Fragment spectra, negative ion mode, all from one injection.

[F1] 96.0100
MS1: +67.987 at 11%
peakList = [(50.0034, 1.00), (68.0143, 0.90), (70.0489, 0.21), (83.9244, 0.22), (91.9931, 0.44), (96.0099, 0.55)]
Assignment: Mass differences fit CO to 68.0143, CH2O2 to 50.0034. Formula: undetermined. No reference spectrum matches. It comes off at 3.2 min. Energy setting: 53.

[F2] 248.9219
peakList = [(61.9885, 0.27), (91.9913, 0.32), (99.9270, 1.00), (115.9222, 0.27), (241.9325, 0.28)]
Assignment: Likely inorganic or metal-containing ion. (p = 0.65). It comes off at 3.4 min. Energy setting: 53.

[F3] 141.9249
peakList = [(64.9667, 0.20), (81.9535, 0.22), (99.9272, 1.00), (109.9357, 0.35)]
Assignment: Likely inorganic or metal-containing ion. (p = 0.65). It comes off at 3.6 min. Energy setting: 53.

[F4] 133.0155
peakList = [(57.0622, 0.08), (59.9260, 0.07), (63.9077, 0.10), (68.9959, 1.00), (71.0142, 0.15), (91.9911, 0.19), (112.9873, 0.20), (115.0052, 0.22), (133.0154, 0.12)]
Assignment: Formula: undetermined. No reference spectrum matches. The spectrum may be mixed. It comes off at 3.8 min. Energy setting: 53.

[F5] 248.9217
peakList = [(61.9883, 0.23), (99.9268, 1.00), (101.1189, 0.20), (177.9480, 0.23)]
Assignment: Likely inorganic or metal-containing ion. (p = 0.65). It comes off at 3.8 min. Energy setting: 53.

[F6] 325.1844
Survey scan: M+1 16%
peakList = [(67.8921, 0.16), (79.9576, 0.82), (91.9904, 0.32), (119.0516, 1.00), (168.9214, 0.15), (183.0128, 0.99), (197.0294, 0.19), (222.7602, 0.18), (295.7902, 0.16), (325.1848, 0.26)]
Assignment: Tentative composition C18H29O3S-. The call may need more than this one scan. It comes off at 4.1 min. Energy setting: 53.

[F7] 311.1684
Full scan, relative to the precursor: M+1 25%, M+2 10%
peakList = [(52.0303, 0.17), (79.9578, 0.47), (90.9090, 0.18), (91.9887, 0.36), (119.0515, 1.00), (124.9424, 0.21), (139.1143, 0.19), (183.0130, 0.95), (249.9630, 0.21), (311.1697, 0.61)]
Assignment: Tentative composition C17H27O3S-. The call may need more than this one scan. It comes off at 4.1 min. Energy setting: 53.

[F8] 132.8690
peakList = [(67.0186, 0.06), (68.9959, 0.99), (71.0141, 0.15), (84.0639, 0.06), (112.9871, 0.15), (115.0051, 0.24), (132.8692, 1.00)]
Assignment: Formula: undetermined. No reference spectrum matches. The spectrum may be mixed. It comes off at 4.5 min. Energy setting: 53.

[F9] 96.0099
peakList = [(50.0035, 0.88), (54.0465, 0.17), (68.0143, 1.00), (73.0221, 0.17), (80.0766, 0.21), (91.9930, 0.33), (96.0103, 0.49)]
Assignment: Mass differences fit CO to 68.0143, CH2O2 to 50.0035. Formula: undetermined. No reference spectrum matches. It comes off at 4.5 min. Energy setting: 53.

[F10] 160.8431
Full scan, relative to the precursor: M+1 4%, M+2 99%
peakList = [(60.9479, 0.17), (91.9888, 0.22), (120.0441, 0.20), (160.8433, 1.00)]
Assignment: Likely inorganic or metal-containing ion. This scan alone may not settle the call. (p = 0.78). It comes off at 4.6 min. Energy setting: 53.

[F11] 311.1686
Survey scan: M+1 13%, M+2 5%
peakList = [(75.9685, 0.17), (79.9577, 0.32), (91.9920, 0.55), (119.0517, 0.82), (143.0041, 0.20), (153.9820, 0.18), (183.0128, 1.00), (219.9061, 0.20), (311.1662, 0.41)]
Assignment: Tentative composition C17H27O3S-. The call may need more than this one scan. It comes off at 4.9 min. Energy setting: 53.

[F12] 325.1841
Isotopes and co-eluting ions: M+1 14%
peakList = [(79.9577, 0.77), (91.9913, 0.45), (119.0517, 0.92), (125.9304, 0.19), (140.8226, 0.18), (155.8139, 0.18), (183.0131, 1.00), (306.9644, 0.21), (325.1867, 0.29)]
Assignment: Ion C18H29O3S-, likely [M-H]- of C18H30O3S; structure open. This scan alone may not settle the call. (p = 0.92). It comes off at 4.9 min. Energy setting: 53.
Structure candidates for C18H30O3S [M-H]-, most likely first: 4-dodecan-3-ylbenzenesulfonic acid, CCCCCCCCCC(CC)c1ccc(S(=O)(=O)O)cc1 0.12; 2-dodecan-3-ylbenzenesulfonic acid, CCCCCCCCCC(CC)c1ccccc1S(=O)(=O)O 0.05; 4-dodecan-2-ylbenzenesulfonic acid, CCCCCCCCCCC(C)c1ccc(S(=O)(=O)O)cc1 0.04; none of these 0.79

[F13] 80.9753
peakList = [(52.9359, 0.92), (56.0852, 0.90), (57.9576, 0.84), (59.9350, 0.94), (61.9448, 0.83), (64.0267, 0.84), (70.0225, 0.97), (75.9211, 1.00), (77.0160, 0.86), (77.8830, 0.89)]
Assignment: Likely inorganic or metal-containing ion. (p = 0.65). It comes off at 5.2 min. Energy setting: 53.

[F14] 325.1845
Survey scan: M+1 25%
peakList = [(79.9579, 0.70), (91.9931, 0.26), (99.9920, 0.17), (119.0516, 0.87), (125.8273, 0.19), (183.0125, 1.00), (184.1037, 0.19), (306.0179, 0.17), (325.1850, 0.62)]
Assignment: Ion C18H29O3S-, likely [M-H]- of C18H30O3S; structure open. Likely class: Benzene and substituted derivatives. (p = 0.76). It comes off at 5.3 min. Energy setting: 53.
Structure candidates for C18H30O3S [M-H]-, most likely first: 4-dodecan-3-ylbenzenesulfonic acid, CCCCCCCCCC(CC)c1ccc(S(=O)(=O)O)cc1 0.04; 4-dodecan-5-ylbenzenesulfonic acid, CCCCCCCC(CCCC)c1ccc(S(=O)(=O)O)cc1 0.04; 4-dodecan-2-ylbenzenesulfonic acid, CCCCCCCCCCC(C)c1ccc(S(=O)(=O)O)cc1 0.04; 4-dodecan-4-ylbenzenesulfonic acid, CCCCCCCCC(CCC)c1ccc(S(=O)(=O)O)cc1 0.04; 4-dodecan-6-ylbenzenesulfonic acid, CCCCCCC(CCCCC)c1ccc(S(=O)(=O)O)cc1 0.04; none of these 0.80

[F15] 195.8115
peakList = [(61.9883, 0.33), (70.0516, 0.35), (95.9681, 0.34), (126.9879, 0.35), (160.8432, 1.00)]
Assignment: Likely inorganic or metal-containing ion. (p = 0.65). It comes off at 5.6 min. Energy setting: 53.

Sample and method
MS platform: Thermo Q Exactive Orbitrap
This injection: run type: blank
Project: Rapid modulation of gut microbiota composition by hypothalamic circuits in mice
